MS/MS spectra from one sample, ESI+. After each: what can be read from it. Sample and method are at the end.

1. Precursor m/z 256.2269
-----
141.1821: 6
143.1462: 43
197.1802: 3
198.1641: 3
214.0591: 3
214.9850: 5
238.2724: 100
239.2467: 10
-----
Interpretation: Tentative composition C15H30NO2+. Much of the strong signal is not assigned to this ion. Retention 3.9 min.

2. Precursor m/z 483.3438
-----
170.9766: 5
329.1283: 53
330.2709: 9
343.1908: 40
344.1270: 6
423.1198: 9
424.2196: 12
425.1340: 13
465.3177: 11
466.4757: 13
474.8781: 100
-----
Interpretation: Tentative composition C29H48NaO4+. This ion alone may not settle the call. Retention 16.0 min.

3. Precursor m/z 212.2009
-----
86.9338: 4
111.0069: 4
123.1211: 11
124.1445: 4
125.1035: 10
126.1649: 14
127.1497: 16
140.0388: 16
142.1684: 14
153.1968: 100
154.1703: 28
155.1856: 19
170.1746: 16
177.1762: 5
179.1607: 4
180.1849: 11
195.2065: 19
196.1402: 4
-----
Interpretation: Tentative composition C13H26NO+. Much of the strong signal is not assigned to this ion. Retention 8.2 min.

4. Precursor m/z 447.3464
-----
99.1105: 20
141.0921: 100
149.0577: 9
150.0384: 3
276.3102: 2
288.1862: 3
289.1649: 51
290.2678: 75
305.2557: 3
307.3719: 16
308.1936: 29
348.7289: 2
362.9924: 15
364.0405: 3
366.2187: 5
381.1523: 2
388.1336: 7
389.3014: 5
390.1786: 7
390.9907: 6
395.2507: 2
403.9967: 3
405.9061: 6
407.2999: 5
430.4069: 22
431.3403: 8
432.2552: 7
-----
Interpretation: Tentative composition C28H47O4+. Much of the strong signal is not assigned to this ion. Retention 6.4 min.

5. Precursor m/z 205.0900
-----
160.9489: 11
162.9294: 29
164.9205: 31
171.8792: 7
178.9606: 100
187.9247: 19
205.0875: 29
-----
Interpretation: Reads as inorganic or metal-containing ion. Retention 3.4 min.

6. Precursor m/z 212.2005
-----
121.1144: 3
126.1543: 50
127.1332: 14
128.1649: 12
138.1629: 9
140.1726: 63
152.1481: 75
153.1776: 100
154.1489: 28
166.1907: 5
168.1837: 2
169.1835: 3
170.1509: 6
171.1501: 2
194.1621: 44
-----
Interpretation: Tentative composition C13H26NO+. Much of the strong signal is not assigned to this ion. Retention 21.9 min.

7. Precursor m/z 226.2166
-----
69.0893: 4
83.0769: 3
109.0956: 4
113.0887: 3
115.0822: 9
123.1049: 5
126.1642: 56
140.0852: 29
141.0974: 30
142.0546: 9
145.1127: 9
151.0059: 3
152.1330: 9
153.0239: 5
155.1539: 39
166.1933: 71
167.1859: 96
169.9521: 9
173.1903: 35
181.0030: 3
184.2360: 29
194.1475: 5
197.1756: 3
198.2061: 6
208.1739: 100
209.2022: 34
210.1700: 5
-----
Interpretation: No confident match or formula. Retention 9.7 min.

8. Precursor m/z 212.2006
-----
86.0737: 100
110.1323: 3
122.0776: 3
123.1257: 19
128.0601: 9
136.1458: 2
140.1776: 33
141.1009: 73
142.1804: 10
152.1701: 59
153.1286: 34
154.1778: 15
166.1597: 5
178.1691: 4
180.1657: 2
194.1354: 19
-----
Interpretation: Tentative composition C13H26NO+. Much of the strong signal is not assigned to this ion. Retention 21.3 min.

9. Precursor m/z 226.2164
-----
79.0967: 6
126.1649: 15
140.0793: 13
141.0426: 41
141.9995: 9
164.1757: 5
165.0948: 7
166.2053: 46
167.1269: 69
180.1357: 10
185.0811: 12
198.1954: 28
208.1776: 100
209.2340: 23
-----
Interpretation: Tentative composition C14H28NO+. This ion alone may not settle the call. Much of the strong signal is not assigned to this ion. Retention 4.1 min.

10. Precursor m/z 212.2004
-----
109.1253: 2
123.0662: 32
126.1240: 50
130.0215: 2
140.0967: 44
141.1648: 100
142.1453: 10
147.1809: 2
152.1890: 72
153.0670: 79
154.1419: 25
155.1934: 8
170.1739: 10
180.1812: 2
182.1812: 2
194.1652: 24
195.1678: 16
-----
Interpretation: Tentative composition C13H26NO+. Much of the strong signal is not assigned to this ion. Retention 23.3 min.

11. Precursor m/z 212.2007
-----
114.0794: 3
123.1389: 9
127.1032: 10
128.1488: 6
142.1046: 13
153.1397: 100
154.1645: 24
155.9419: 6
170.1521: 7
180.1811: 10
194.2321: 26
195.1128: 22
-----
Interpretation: Tentative composition C13H26NO+. This scan alone may not settle the call. Much of the strong signal is not assigned to this ion. Retention 7.1 min.

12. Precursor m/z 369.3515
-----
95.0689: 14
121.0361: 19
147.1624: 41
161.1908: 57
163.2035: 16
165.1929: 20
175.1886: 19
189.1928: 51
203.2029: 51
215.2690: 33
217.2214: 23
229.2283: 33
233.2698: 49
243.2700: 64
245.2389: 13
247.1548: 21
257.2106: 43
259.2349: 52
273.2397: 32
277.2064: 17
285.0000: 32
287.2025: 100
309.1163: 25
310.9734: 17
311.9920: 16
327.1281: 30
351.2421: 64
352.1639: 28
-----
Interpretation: The ion is C27H45+. This scan alone may not settle the call. Much of the strong signal is not assigned to this ion. Retention 3.0 min.

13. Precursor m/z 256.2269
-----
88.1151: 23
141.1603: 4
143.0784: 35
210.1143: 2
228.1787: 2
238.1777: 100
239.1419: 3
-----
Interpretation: Tentative composition C15H30NO2+. Much of the strong signal is not assigned to this ion. Retention 7.0 min.

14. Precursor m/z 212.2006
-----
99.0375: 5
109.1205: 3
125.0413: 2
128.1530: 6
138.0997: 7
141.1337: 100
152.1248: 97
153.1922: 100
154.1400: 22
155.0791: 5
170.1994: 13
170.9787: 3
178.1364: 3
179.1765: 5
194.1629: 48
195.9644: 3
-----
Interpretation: Tentative composition C13H26NO+. Much of the strong signal is not assigned to this ion. Retention 20.7 min.

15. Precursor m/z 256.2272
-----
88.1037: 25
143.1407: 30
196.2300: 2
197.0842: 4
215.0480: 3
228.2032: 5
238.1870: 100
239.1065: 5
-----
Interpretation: Tentative composition C15H30NO2+. Much of the strong signal is not assigned to this ion. Retention 4.6 min.

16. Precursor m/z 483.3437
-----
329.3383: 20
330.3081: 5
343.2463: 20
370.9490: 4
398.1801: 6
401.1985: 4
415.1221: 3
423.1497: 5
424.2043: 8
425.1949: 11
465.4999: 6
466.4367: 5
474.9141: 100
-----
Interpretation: Tentative composition C29H48NaO4+. Retention 16.7 min.

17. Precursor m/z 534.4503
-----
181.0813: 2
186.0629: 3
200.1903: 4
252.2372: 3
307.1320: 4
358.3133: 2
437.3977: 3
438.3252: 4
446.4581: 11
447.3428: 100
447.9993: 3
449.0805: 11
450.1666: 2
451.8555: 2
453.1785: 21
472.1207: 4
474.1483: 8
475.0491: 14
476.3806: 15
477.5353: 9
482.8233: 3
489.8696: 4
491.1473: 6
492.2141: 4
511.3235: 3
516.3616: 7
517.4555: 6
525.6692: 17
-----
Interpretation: Tentative composition C33H60NO4+. This scan alone may not settle the call. Retention 15.0 min.

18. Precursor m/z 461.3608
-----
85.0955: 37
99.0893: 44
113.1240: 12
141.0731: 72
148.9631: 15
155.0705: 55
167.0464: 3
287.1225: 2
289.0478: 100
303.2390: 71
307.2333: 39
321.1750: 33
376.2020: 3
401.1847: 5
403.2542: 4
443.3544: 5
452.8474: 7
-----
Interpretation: Tentative composition C29H49O4+. This ion alone may not settle the call. Much of the strong signal is not assigned to this ion. Retention 27.1 min.

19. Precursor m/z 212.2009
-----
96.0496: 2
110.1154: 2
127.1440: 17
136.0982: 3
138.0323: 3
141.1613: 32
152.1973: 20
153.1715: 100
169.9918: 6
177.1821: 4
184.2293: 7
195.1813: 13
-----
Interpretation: Tentative composition C13H26NO+. This scan alone may not settle the call. Much of the strong signal is not assigned to this ion. Retention 9.4 min.

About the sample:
Acquired on: LTQ Velos ETD
Study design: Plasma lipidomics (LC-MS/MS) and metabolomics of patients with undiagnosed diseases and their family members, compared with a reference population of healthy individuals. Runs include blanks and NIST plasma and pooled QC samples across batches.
Method: LC-MS/MS lipidomics, positive mode
Run type: blank
Dataset: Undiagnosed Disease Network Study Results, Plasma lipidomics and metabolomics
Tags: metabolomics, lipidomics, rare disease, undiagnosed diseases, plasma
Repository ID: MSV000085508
